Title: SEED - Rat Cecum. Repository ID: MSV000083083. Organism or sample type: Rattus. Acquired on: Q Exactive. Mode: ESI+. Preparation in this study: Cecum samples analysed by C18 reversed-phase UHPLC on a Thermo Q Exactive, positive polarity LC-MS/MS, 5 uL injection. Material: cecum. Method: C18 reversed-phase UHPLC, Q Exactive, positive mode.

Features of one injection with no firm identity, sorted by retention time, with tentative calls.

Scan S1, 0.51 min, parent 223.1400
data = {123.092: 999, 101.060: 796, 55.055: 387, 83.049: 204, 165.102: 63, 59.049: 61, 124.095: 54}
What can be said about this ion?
Formula candidates: C7H19N4O4+ (58% of fragment height). Small ions: 101.060 C5H9O2+, 83.049 C5H7O+.

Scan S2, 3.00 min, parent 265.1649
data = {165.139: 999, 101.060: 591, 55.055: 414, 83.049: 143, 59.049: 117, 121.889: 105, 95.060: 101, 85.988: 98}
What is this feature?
Small ions: 165.139 C10H17N2+, 101.060 C5H9O2+, 95.060 C5H7N2+, 59.049 C3H7O+, 55.055 C4H7+.

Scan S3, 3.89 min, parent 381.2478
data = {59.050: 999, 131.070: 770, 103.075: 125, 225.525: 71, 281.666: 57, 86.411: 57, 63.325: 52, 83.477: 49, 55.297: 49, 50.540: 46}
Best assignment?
Ion C18H37O8+, likely [M+H]+ of C18H36O8; structure open. Class: Organooxygen compounds. Confidence 0.96.
Fragment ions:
m/z 59.050 C3H7O+
m/z 103.075 C5H11O2+
m/z 131.070 C6H11O3+
Possible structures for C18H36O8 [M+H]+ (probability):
CC(O)COC(C)COC(C)COC(C)COC(C)COC(C)C(=O)O (in silico) (18%)
CC(O)COC(C)COC(C)COC(C)C(=O)OC(C)COC(C)CO (5%)
CC(O)COC(C)COC(C)COC(C)COC(C)COCCC(=O)O (3%)
none of these (74%)

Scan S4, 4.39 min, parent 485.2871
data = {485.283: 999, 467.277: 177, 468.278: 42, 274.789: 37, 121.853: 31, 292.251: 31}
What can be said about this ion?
Mass differences fit H2O to 467.277.
